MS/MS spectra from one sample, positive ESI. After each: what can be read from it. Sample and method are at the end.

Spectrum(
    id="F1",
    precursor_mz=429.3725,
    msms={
    429.3719: (100, "precursor"),
    427.3026: 5,
    303.2328: 2,
    289.2170: 1,
    275.2029: 1,
    261.1844: 1,
    247.1654: 2,
    219.1372: (3, "C14H19O2+"),
    215.1392: 2,
    205.1225: (7, "C13H17O2+"),
    203.1052: 1,
    191.1068: (4, "C12H15O2+"),
    187.1097: 1,
    177.0898: (5, "C11H13O2+"),
    175.1119: (2, "C12H15O+"),
    166.0939: 7,
    165.0907: (44, "C10H13O2+"),
    164.0819: (5, "C10H12O2+•"),
    163.1114: (6, "C11H15O+"),
    149.0963: (3, "C10H13O+"),
    137.0948: (3, "C9H13O+"),
    85.1029: 1
}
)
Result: Ion C29H49O2+, likely [M+H]+ of C29H48O2; structure open. Class: Prenol lipids. RT 802 s.
Structure candidates for C29H48O2 [M+H]+, most likely first: C=C(C)CCCC(C)CCCC(C)CCCC1(C)CCc2c(C)c(O)c(C)c(C)c2O1, p=0.30 | C=C(C)C(CCC(C)CCCC(C)C)CCC1(C)CCc2c(C)c(O)c(C)c(C)c2O1, p=0.03 | other, p=0.67

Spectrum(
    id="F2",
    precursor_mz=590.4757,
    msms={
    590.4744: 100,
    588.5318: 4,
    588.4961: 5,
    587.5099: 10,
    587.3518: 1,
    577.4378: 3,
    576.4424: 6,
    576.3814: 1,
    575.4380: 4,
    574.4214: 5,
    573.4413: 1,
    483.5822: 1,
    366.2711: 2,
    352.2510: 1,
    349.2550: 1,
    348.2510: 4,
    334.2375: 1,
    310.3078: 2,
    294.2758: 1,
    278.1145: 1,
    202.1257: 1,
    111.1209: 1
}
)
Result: Ion formula C34H65NNaO5+; adduct and structure open. This ion alone may not settle the call. RT 810 s.

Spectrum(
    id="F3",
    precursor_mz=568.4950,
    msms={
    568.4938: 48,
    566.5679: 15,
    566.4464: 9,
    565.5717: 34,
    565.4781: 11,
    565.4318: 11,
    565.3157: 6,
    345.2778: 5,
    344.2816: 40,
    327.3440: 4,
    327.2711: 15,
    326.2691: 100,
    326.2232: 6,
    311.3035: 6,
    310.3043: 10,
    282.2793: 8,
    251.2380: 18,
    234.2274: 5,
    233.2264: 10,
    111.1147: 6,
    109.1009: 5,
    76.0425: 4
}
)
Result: Ion formula C34H66NO5+; adduct and structure open. This scan alone may not settle the call. RT 813 s.

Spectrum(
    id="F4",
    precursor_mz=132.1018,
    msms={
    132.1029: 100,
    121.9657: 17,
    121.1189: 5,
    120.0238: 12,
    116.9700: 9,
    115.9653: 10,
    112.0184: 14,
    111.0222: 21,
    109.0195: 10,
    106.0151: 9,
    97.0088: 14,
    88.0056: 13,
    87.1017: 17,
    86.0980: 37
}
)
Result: Ion formula C6H14NO2+; adduct and structure open. RT 834 s.

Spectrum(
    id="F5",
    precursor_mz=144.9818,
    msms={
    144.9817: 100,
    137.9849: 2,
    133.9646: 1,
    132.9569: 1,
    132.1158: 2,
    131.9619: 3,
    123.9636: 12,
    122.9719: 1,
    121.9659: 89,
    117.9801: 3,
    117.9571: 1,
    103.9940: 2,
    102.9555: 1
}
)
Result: Likely inorganic or metal-containing ion. RT 833 s.

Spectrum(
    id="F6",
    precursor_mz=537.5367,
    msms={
    537.5347: (35, "precursor"),
    534.6021: 1,
    468.3544: 1,
    301.3088: 1,
    300.3059: 3,
    299.3051: (12, "C18H39N2O+"),
    284.2966: 1,
    283.2819: 15,
    282.2791: (100, "C18H36NO+"),
    281.2962: 12,
    254.2474: 3
}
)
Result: Tentatively N-[2-(hexadecanoylamino)ethyl]hexadecanamide, CCCCCCCCCCCCCCCC(=O)NCCNC(=O)CCCCCCCCCCCCCCC or a related isomer (C34H68N2O2, [M+H]+). Class: Fatty Acyls. RT 853 s.
Structure candidates for C34H68N2O2 [M+H]+, most likely first: N-[2-(hexadecanoylamino)ethyl]hexadecanamide, CCCCCCCCCCCCCCCC(=O)NCCNC(=O)CCCCCCCCCCCCCCC, p=0.40 | other, p=0.60

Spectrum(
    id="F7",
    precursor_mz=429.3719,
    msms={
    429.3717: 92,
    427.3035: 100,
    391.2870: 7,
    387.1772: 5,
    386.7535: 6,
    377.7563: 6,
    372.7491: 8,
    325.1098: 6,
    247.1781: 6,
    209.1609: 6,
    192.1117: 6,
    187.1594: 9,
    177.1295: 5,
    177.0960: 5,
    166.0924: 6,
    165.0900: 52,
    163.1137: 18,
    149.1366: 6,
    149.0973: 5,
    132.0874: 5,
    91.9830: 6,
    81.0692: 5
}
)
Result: Best ion formula, uncertain: C29H49O2+. RT 811 s.

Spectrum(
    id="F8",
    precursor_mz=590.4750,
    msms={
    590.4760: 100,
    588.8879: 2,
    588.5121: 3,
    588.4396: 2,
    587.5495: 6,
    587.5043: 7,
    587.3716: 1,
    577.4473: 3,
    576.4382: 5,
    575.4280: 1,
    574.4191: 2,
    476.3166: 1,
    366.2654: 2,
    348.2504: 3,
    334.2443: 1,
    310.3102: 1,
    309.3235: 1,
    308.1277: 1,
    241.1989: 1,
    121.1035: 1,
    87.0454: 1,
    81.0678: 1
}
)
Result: Ion formula C34H65NNaO5+; adduct and structure open. This ion alone may not settle the call. RT 811 s.

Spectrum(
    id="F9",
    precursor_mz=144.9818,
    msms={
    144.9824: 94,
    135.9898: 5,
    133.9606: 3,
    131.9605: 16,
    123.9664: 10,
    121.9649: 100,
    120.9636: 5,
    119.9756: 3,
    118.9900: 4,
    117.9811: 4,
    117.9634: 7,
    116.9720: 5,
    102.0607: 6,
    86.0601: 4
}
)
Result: Likely inorganic or metal-containing ion. RT 801 s.

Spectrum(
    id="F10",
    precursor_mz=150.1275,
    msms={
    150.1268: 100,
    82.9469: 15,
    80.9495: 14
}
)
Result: Ion formula C10H16N+; adduct and structure open. RT 852 s.

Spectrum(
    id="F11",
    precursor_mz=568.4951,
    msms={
    568.4934: (30, "precursor"),
    566.5684: 11,
    565.5718: 11,
    565.4747: 5,
    565.4301: 8,
    528.5205: 6,
    344.2798: (27, "C19H38NO4+"),
    344.2427: (5, "C18H34NO5+"),
    327.2686: 16,
    326.2673: (100, "C19H36NO3+"),
    310.3110: (13, "C20H40NO+"),
    285.2963: 4,
    284.2851: 5,
    282.2794: (18, "C18H36NO+"),
    281.2976: 6,
    280.2615: (9, "C18H34NO+"),
    251.2357: (15, "C17H31O+"),
    233.2273: 9,
    135.1202: 6,
    125.1289: 4,
    121.1019: 6,
    76.0397: (32, "C2H6NO2+")
}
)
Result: Tentatively CC(C)CCCCCCCCCCCC(=O)OC(CCCCCCCCCCCC(C)C)CC(=O)NCC(=O)O or a related isomer (C34H65NO5, [M+H]+). Class: Carboxylic acids and derivatives. RT 810 s.
Structure candidates for C34H65NO5 [M+H]+, most likely first: CC(C)CCCCCCCCCCCC(=O)OC(CCCCCCCCCCCC(C)C)CC(=O)NCC(=O)O, p=0.54 | CCCCCCCCCCCCCCC(CC(=O)NCC(=O)O)OC(=O)CCCCCCCCCCCC(C)C, p=0.05 | other, p=0.41

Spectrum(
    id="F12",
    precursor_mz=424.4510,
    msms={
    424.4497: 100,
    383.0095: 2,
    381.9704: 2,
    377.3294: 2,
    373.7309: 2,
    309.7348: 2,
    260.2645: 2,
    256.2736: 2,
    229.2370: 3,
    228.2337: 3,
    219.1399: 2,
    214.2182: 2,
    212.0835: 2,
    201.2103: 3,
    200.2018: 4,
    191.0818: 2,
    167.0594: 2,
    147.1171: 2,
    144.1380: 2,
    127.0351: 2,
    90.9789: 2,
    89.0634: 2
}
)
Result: Small ions: 147.1171 C11H15+, 144.1380 C8H18NO+. RT 822 s.

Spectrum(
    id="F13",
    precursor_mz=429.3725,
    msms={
    429.3728: (100, "precursor"),
    427.3024: 7,
    401.3393: 1,
    373.3096: 1,
    289.2144: (2, "C19H29O2+"),
    233.1543: 2,
    219.1380: (3, "C14H19O2+"),
    205.1228: (4, "C13H17O2+"),
    201.1284: 1,
    192.1084: 1,
    191.1046: 5,
    187.1114: 1,
    177.0903: (6, "C11H13O2+"),
    175.1129: 1,
    166.0946: 2,
    165.0896: (37, "C10H13O2+"),
    164.0829: (5, "C10H12O2+•"),
    163.1102: 4,
    149.0959: (3, "C10H13O+"),
    137.0916: 1,
    136.0881: 2,
    95.0851: 1
}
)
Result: Best ion formula, uncertain: C29H49O2+. This scan alone may not settle the call. RT 801 s.

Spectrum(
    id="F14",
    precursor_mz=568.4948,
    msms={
    568.4906: (40, "precursor"),
    566.5767: 7,
    566.5319: 7,
    566.4343: 7,
    565.5577: 14,
    565.4271: 12,
    344.2827: 34,
    327.3317: 6,
    327.2748: 15,
    326.2682: (100, "C19H36NO3+"),
    310.3093: (10, "C20H40NO+"),
    298.2763: 9,
    282.2830: 23,
    265.2783: 8,
    251.2354: (10, "C17H31O+"),
    233.2271: 19,
    149.1286: 6,
    135.1191: 11,
    123.1155: (9, "C9H15+"),
    111.1156: (7, "C8H15+"),
    83.0845: (7, "C6H11+"),
    76.0391: (33, "C2H6NO2+")
}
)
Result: Tentatively CC(C)CCCCCCCCCCCC(=O)OC(CCCCCCCCCCCC(C)C)CC(=O)NCC(=O)O or a related isomer (C34H65NO5, [M+H]+). Class: Carboxylic acids and derivatives. This scan alone may not settle the call. RT 811 s.
Structure candidates for C34H65NO5 [M+H]+, most likely first: CC(C)CCCCCCCCCCCC(=O)OC(CCCCCCCCCCCC(C)C)CC(=O)NCC(=O)O, p=0.52 | CCCCCCCCCCCCCCC(CC(=O)NCC(=O)O)OC(=O)CCCCCCCCCCCC(C)C, p=0.05 | other, p=0.43

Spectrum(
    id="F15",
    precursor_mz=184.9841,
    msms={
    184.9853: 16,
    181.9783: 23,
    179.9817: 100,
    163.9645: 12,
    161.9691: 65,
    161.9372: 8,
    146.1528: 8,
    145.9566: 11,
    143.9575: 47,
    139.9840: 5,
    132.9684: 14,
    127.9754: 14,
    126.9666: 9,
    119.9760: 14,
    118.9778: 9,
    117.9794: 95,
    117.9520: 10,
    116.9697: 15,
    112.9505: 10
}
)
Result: Likely inorganic or metal-containing ion. RT 825 s.

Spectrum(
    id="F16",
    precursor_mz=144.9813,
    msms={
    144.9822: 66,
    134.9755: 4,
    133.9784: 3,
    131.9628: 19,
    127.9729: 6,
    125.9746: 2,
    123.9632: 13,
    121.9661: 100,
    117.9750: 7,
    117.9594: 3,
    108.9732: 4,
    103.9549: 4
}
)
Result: Likely inorganic or metal-containing ion. RT 803 s.

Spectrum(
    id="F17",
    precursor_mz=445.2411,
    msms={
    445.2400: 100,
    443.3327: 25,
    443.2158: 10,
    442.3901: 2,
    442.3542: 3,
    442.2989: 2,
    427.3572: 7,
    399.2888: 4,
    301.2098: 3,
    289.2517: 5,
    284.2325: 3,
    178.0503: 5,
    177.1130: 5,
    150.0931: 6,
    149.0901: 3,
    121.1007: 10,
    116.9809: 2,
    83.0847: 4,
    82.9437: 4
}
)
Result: Small ions: 121.1007 C9H13+, 83.0847 C6H11+. RT 846 s.

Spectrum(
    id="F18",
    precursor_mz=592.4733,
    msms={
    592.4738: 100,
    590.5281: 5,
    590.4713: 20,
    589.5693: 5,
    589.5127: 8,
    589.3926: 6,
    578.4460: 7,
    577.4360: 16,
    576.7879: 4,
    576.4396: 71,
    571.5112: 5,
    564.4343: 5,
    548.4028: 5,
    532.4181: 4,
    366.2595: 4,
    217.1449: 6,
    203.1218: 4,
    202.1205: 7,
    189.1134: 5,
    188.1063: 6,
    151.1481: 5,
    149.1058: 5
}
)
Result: Formula candidates: C39H62NO3+ (31% of fragment height). Small ions: 151.1481 C11H19+. RT 830 s.

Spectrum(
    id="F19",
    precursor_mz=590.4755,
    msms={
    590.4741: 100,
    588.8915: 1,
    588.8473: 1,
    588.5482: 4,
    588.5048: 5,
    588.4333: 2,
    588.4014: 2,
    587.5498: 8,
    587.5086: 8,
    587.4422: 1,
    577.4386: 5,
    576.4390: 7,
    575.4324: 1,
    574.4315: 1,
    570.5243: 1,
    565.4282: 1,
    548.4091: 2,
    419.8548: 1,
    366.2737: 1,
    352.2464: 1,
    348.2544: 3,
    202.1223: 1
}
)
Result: Ion formula C34H65NNaO5+; adduct and structure open. This ion alone may not settle the call. RT 812 s.

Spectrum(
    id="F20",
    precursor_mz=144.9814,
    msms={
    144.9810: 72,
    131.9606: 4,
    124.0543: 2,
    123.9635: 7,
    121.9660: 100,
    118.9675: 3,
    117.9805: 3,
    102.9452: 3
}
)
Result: Likely inorganic or metal-containing ion. RT 837 s.

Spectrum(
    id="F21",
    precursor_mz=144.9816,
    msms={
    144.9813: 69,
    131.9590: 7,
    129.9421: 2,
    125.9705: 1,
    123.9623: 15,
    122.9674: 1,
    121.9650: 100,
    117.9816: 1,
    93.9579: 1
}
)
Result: Likely inorganic or metal-containing ion. RT 836 s.

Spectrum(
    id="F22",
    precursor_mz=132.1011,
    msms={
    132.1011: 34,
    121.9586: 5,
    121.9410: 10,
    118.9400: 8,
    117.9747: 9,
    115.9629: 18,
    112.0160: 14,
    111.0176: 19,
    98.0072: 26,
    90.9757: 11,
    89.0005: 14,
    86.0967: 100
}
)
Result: Best ion formula, uncertain: C6H14NO2+. RT 844 s.

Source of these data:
Sample origin: Mus musculus
Acquired on: Bruker impact HD (Q-TOF)
Preparation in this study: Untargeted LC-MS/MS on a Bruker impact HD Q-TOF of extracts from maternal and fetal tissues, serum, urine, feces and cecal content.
Material: feces
Time: embryonic day 17.5
Study: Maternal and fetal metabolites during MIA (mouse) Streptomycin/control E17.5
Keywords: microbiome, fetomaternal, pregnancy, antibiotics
